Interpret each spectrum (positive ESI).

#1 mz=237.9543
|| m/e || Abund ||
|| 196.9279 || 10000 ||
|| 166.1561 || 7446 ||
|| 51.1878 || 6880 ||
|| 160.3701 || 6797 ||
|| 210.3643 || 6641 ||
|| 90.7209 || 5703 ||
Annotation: Reads as inorganic or metal-containing ion. This scan alone may not settle the call. Confidence 0.78. RT 14.1 min. Energy setting: 50.

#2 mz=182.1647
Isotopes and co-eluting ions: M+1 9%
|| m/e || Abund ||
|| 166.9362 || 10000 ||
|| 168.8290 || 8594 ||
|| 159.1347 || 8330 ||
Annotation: Best ion formula, uncertain: C10H20N3+. This scan alone may not settle the call. Some main peaks are unassigned, so the spectrum may be mixed. RT 14.1 min. Energy setting: 50.

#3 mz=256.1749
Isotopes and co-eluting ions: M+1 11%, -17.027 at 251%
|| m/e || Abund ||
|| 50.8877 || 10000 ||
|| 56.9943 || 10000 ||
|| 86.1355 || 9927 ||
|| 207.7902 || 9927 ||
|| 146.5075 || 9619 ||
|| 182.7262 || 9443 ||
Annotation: Best ion formula, uncertain: C10H26NO6+. Another ion of the same compound would help confirm this. Some main peaks are unassigned, so the spectrum may be mixed. RT 14.1 min. Energy setting: 50.

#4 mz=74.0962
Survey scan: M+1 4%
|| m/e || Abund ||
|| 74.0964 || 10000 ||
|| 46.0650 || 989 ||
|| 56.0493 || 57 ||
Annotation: Ion formula C4H12N+; adduct and structure open. Class: Organonitrogen compounds. May be an in-source fragment. Confidence 1.00. RT 14.1 min. Energy setting: 50.
Fragment ions: 46.0650: C2H8N+ (loss of C2H4); 74.0964: precursor

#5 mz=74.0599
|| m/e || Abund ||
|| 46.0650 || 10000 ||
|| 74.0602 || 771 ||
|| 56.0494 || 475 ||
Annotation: Tentatively Dimethylformamide, CN(C)C=O (C3H7NO, [M+H]+). Confidence 0.53. The spectrum may be mixed. RT 14.0 min. Energy setting: 50.
Fragment ions: 46.0650: C2H8N+ (loss of CO); 56.0494: C3H6N+ (loss of H2O); 74.0602: precursor
Chance of each structure for C3H7NO [M+H]+: Dimethylformamide, CN(C)C=O 0.53; N-Methylacetamide, CNC(C)=O 0.13; Aminoacetone, CC(=O)CN 0.04; Propanamide, CCC(N)=O 0.03; something else 0.27

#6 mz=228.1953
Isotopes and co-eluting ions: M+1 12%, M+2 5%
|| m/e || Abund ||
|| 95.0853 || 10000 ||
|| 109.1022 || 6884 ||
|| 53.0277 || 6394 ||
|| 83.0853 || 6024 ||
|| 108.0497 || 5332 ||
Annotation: Ion formula C13H26NO2+; adduct and structure open. RT 14.1 min. Energy setting: 50.

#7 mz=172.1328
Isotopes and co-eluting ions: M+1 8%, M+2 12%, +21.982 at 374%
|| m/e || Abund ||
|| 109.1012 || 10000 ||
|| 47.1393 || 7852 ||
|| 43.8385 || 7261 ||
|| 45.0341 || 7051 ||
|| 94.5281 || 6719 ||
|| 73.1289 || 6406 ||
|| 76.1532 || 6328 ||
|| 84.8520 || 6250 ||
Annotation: Ion formula C9H18NO2+; adduct and structure open. This scan alone may not settle the call. Some main peaks are unassigned, so the spectrum may be mixed. RT 14.1 min. Energy setting: 50.

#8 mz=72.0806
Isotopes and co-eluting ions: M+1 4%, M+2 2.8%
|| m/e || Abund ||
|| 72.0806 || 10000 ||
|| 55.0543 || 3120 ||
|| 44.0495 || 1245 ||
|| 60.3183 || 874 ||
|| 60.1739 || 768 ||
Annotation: Ion C4H10N+, likely [M+H]+ of C4H9N; structure open. Confidence 0.88. RT 14.0 min. Energy setting: 50.
Fragment ions: 44.0495: C2H6N+ (loss of C2H4); 55.0543: C4H7+ (loss of NH3); 72.0806: precursor
Chance of each structure: Pyrrolidine, C1CCNC1 as [M+H]+ 0.22; 1-aminobutan-2-ol, CCC(O)CN as [M+H-H2O]+ 0.03; something else 0.75

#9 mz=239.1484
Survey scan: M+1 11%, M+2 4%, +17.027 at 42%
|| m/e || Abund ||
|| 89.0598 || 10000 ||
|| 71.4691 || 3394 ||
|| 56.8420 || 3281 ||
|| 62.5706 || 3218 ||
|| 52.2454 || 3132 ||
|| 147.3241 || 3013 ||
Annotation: Ion formula C10H23O6+; adduct and structure open. This scan alone may not settle the call. Some main peaks are unassigned, so the spectrum may be mixed. RT 14.1 min. Energy setting: 50.

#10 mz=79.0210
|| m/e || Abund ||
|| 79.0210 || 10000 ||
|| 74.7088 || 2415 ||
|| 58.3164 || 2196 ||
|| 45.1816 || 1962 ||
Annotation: Ion formula C2H7OS+; adduct and structure open. This scan alone may not settle the call. RT 14.0 min. Energy setting: 50.

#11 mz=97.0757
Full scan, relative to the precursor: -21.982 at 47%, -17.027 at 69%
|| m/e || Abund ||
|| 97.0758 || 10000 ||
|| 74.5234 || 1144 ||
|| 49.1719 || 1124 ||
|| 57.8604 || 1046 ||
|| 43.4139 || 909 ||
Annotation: Ion formula C5H9N2+; adduct and structure open. This scan alone may not settle the call. RT 14.1 min. Energy setting: 50.

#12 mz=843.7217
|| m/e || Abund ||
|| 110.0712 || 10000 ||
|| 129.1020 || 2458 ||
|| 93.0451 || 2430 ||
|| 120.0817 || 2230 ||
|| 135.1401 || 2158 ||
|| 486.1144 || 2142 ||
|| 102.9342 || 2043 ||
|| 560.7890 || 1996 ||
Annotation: No confident formula. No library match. The spectrum may be mixed. RT 14.0 min. Energy setting: 50.

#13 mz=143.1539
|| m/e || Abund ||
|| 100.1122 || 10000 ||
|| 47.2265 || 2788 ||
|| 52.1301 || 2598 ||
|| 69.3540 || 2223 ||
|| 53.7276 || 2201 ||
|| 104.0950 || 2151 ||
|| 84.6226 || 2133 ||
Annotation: Ion formula C8H19N2+; adduct and structure open. This scan alone may not settle the call. Some main peaks are unassigned, so the spectrum may be mixed. The spectrum may be mixed. RT 14.1 min. Energy setting: 50.

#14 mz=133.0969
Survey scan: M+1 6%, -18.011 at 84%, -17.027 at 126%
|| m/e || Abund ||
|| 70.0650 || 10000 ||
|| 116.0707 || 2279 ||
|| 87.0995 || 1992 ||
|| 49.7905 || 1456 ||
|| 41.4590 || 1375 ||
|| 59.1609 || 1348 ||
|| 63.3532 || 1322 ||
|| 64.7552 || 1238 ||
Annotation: [M+H]+ of C5H12N2O2, probably Ornithine, NCCCC(N)C(=O)O. Class: Carboxylic acids and derivatives. Confidence 0.82. RT 14.1 min. Energy setting: 50.
Fragment ions: 70.0650: C4H8N+ (loss of CH5NO2); 116.0707: C5H10NO2+ (loss of NH3)
Chance of each structure for C5H12N2O2 [M+H]+: Ornithine, NCCCC(N)C(=O)O 0.82; something else 0.18

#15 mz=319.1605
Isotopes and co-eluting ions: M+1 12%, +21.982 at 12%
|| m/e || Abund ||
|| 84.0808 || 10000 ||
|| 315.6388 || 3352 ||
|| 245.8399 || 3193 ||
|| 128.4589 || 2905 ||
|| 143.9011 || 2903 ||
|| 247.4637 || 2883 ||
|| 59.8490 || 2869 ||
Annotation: Ion formula C12H23N4O6+; adduct and structure open. This scan alone may not settle the call. Some main peaks are unassigned, so the spectrum may be mixed. RT 14.1 min. Energy setting: 50.

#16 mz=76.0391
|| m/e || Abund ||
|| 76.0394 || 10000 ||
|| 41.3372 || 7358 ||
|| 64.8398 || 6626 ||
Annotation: Best ion formula, uncertain: C2H6NO2+. This scan alone may not settle the call. Some main peaks are unassigned, so the spectrum may be mixed. RT 14.1 min. Energy setting: 50.

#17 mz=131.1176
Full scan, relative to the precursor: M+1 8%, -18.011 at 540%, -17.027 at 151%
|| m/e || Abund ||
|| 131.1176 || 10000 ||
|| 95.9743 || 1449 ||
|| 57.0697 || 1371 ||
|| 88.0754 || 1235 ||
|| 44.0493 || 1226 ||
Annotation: Ion C6H15N2O+, likely [M+H]+ of C6H14N2O; structure open. Confidence 0.75. RT 14.1 min. Energy setting: 50.
Fragment ions: 44.0493: C2H6N+ (loss of C4H9NO); 57.0697: C4H9+ (loss of C2H6N2O); 88.0754: C4H10NO+ (loss of C2H5N); 131.1176: precursor
Chance of each structure for C6H14N2O [M+H]+: 2-[(2-methylpropan-2-yl)oxy]ethene-1,1-diamine, CC(C)(C)OC=C(N)N 0.13; something else 0.87

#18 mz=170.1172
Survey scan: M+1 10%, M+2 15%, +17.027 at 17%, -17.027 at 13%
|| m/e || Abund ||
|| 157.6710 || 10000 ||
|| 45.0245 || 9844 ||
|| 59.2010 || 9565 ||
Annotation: Ion formula C9H16NO2+; adduct and structure open. This scan alone may not settle the call. Some main peaks are unassigned, so the spectrum may be mixed. RT 14.0 min. Energy setting: 50.

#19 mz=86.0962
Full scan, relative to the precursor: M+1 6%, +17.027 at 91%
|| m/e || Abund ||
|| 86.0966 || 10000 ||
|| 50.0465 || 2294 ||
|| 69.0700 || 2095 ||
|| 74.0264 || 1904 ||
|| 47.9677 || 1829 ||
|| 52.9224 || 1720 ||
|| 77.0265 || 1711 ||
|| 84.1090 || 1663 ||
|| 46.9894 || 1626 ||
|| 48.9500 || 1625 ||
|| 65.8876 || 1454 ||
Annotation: Ion formula C5H12N+; adduct and structure open. This scan alone may not settle the call. Some main peaks are unassigned, so the spectrum may be mixed. RT 14.1 min. Energy setting: 50.

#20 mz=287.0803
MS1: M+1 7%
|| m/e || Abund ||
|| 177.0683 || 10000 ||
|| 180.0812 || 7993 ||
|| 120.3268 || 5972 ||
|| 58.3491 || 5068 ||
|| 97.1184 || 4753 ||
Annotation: Best ion formula, uncertain: C9H21O6P2+. This scan alone may not settle the call. RT 14.0 min. Energy setting: 50.

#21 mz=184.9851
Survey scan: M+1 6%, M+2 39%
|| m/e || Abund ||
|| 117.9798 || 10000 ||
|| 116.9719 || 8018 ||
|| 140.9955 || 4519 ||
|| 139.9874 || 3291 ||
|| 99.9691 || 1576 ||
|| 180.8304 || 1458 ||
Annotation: Reads as inorganic or metal-containing ion. Confidence 0.80. RT 14.1 min. Energy setting: 50.

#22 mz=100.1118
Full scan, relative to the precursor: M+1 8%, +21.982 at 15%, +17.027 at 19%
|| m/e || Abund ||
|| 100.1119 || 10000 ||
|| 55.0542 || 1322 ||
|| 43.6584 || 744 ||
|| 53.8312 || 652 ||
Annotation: Ion formula C6H14N+; adduct and structure open. This scan alone may not settle the call. RT 14.1 min. Energy setting: 50.

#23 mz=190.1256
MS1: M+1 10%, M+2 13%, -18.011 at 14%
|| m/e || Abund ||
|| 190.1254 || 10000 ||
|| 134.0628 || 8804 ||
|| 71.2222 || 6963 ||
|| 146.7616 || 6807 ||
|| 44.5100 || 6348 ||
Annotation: Ion formula C9H20NOS+; adduct and structure open. This scan alone may not settle the call. Some main peaks are unassigned, so the spectrum may be mixed. RT 14.1 min. Energy setting: 50.

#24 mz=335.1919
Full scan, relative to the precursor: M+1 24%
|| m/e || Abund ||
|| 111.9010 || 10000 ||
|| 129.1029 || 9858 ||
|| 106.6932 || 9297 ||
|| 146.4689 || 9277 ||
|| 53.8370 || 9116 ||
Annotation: Ion formula C13H27N4O6+; adduct and structure open. This scan alone may not settle the call. Some main peaks are unassigned, so the spectrum may be mixed. RT 14.0 min. Energy setting: 50.

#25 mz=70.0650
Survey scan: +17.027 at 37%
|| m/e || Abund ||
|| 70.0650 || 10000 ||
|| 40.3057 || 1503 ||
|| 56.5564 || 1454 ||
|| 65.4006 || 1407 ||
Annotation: Ion formula C4H8N+; adduct and structure open. Another ion of the same compound would help confirm this. RT 14.0 min. Energy setting: 50.

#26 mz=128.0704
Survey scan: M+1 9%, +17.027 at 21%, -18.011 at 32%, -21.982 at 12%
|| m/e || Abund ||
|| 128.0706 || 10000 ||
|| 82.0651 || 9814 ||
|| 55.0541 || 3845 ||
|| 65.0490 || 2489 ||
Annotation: Ion C6H10NO2+, likely [M+H]+ of C6H9NO2; structure open. Confidence 0.76. RT 14.0 min. Energy setting: 50.
Fragment ions: 55.0541: C4H7+ (loss of C2H3NO2); 82.0651: C5H8N+ (loss of CH2O2); 128.0706: precursor
Chance of each structure for C6H9NO2 [M+H]+: 4-Methylene-proline, C=C1CNC(C(=O)O)C1 0.16; 2,3,4,5-tetrahydropyridine-2-carboxylic acid, O=C(O)C1CCCC=N1 0.10; 4-methyl-2-pyrroline-5-carboxylic acid, CC1C=CNC1C(=O)O 0.03; something else 0.71

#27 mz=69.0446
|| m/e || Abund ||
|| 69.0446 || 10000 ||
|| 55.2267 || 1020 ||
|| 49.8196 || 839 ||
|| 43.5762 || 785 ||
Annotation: Ion formula C3H5N2+; adduct and structure open. May be an in-source fragment. RT 14.0 min. Energy setting: 50.

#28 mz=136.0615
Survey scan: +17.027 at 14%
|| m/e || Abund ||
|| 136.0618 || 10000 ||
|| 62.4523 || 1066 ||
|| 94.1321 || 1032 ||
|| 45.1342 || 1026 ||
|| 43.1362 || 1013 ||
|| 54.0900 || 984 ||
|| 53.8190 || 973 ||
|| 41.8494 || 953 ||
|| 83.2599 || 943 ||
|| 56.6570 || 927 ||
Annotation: Ion formula C5H6N5+; adduct and structure open. This scan alone may not settle the call. RT 14.0 min. Energy setting: 50.

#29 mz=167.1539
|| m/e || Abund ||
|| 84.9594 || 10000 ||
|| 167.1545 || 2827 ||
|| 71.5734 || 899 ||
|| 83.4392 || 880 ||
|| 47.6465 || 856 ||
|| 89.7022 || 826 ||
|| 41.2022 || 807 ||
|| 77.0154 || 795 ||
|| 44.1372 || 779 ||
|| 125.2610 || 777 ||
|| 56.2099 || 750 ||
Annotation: Reads as inorganic or metal-containing ion. This scan alone may not settle the call. Confidence 0.78. The spectrum may be mixed. RT 14.1 min. Energy setting: 50.

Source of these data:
Species: Homo sapiens (uninfected)
MS platform: Thermo Orbitrap Exploris 240
Time: 8 h
Dose: 41 µM
Health: uninfected
Material: red blood cells
Sample: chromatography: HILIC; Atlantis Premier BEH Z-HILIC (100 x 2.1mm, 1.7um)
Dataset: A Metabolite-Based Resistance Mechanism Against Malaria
